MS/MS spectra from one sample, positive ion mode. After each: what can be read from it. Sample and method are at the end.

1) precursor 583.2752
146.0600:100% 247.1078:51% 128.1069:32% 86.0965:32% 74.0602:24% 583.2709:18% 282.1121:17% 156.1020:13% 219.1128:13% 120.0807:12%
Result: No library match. No formula scored well. Low-mass fragments fit 156.1020 C8H14NO2+, 128.1069 C7H14NO+, 120.0807 C8H10N+, 86.0965 C5H12N+, 74.0602 C3H8NO+. Retention 243 s.

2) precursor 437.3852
437.3858:100% [C25H49N4O2+ (precursor)] 100.0757:97% [C5H10NO+] 171.1493:33% [C9H19N2O+] 98.0965:26% [C6H12N+] 169.1337:17% [C9H17N2O+] 84.0810:16% [C5H10N+] 419.3745:14% [C25H47N4O+] 242.1865:11% [C12H24N3O2+] 95.0856:9% [C7H11+] 264.2322:8% [C17H30NO+]
Result: Best ion formula, uncertain: C25H49N4O2+. Retention 244 s.

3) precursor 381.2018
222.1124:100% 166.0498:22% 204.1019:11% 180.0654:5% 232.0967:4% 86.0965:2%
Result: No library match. Ranked ion formulas (unconfirmed): C19H29N2O6+ 0.89. The first would be C19H28N2O6 as [M+H]+. Under C19H29N2O6+: fragment formulas: 222.1124 C12H16NO3+, 204.1019 C12H14NO2+, 180.0654 C9H10NO3+, 166.0498 C8H8NO3+. Retention 252 s.

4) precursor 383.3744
383.3742:100% [C22H47N4O+ (precursor)] 100.0757:71% [C5H10NO+] 84.0809:53% [C5H10N+] 169.1335:39% [C9H17N2O+] 98.0964:35% [C6H12N+] 171.1491:33% [C9H19N2O+] 170.1902:26% [C11H24N+] 129.1385:24% [C7H17N2+] 112.1121:21% [C7H14N+] 309.2899:18% [C19H37N2O+]
Result: Best ion formula, uncertain: C22H47N4O+. Retention 253 s.
Ranked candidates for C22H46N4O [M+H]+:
Pithecolobine, CCCCCCCCCC1CC(O)=NCCCNCCCCNCCCN1 (0.39)
none of these (0.61)

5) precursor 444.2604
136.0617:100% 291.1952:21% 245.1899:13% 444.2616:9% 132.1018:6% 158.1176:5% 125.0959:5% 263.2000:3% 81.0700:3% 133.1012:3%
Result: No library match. Ranked ion formulas (unconfirmed): C23H34N5O4+ 0.69. The first would be C23H33N5O4 as [M+H]+. Under C23H34N5O4+: fragments: 291.1952 C18H27O3+, 245.1899 C17H25O+, 158.1176 C8H16NO2+, 136.0617 C5H6N5+, 132.1018 C6H14NO2+, 125.0959 C8H13O+. Retention 259 s.

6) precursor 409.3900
409.3902:100% [C24H49N4O+ (precursor)] 100.0757:85% [C5H10NO+] 84.0809:61% [C5H10N+] 98.0965:43% [C6H12N+] 169.1335:43% [C9H17N2O+] 171.1491:36% [C9H19N2O+] 112.1120:26% [C7H14N+] 196.2059:25% [C13H26N+] 129.1386:25% [C7H17N2+] 335.3058:19% [C21H39N2O+]
Result: Ion C24H49N4O+, likely [M+H]+ of C24H48N4O; structure open. Retention 259 s.
Ranked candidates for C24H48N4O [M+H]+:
CCC=CCCCCCCCC1CC(=O)NCCCNCCCCNCCCN1 (in silico) (0.12)
none of these (0.88)

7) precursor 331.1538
331.1539:100% [C19H23O5+ (precursor)] 137.0233:34% [C7H5O3+] 144.0444:29% 97.0649:18% [C6H9O+] 81.0701:17% [C6H9+] 316.0576:16% 67.0546:11% [C5H7+] 95.0855:11% [C7H11+] 93.0699:10% [C7H9+] 107.0855:7% [C8H11+]
Result: Best ion formula, uncertain: C19H23O5+. Retention 261 s.

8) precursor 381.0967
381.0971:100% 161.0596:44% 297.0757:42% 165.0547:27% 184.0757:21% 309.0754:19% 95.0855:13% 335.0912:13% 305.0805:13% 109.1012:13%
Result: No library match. Ranked ion formulas (unconfirmed): C13H21N2O9S+ 0.18. Neutral losses: CH2O2 to 335.0912. Low-mass fragments fit 109.1012 C8H13+, 95.0855 C7H11+. Retention 278 s.

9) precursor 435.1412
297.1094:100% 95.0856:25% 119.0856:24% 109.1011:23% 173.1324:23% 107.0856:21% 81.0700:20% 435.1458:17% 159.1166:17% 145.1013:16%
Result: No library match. Ranked ion formulas (unconfirmed): C18H28O10P+ 0.51; C23H24NaO7+ 0.30. The first would be C18H27O10P as [M+H]+. Under C18H28O10P+: fragment formulas: 297.1094 C11H22O7P+, 173.1324 C13H17+, 159.1166 C12H15+, 145.1013 C11H13+, 119.0856 C9H11+, 109.1011 C8H13+, 107.0856 C8H11+, 95.0856 C7H11+, 81.0700 C6H9+. Retention 279 s.

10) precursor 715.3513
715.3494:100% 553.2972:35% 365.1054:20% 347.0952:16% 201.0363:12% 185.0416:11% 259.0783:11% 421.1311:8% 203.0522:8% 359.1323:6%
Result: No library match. No formula scored well. Neutral losses: C6H10O5 to 553.2972. Retention 280 s.

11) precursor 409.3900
409.3899:100% [C24H49N4O+ (precursor)] 100.0756:76% [C5H10NO+] 84.0809:50% [C5H10N+] 169.1334:45% [C9H17N2O+] 98.0964:38% [C6H12N+] 171.1490:34% [C9H19N2O+] 196.2058:26% [C13H26N+] 112.1120:25% [C7H14N+] 129.1385:24% [C7H17N2+] 335.3055:18% [C21H39N2O+]
Result: Ion C24H49N4O+, likely [M+H]+ of C24H48N4O; structure open. Retention 282 s.
Ranked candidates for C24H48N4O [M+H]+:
CCC=CCCCCCCCC1CC(=O)NCCCNCCCCNCCCN1 (in silico) (0.12)
none of these (0.88)

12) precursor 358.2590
312.1956:100% 193.1221:23% [C12H17O2+] 81.0700:22% [C6H9+] 294.1852:21% 91.0543:15% [C7H7+] 81.0337:15% [C5H5O+] 109.0647:12% [C7H9O+] 121.1010:11% 228.1019:11% 93.0699:10% [C7H9+]
Result: Ion C19H36NO5+, likely [M+NH4]+ of C19H32O5; structure open. Retention 330 s.

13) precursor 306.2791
306.2790:100% [C20H36NO+ (precursor)] 81.0700:11% [C6H9+] 274.1882:11% 98.0600:6% [C5H8NO+] 55.0548:6% [C4H7+] 95.0856:5% [C7H11+] 119.0854:5% [C9H11+] 67.0546:5% [C5H7+] 69.0702:4% [C5H9+] 79.0544:4% [C6H7+]
Result: Best ion formula, uncertain: C20H36NO+. Retention 343 s.

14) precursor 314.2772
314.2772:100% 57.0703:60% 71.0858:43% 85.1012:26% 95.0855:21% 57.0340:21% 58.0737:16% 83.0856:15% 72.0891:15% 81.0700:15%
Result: The ion is C19H37O3+. What was isolated is the M+1 isotope of that ion. Retention 354 s.

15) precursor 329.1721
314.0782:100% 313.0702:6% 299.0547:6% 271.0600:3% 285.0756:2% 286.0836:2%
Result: The ion is C18H26NaO4+. This ion alone may not settle the call. Retention 376 s.

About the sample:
Source given for the study: environmental samples
Instrument: Q Exactive
Method: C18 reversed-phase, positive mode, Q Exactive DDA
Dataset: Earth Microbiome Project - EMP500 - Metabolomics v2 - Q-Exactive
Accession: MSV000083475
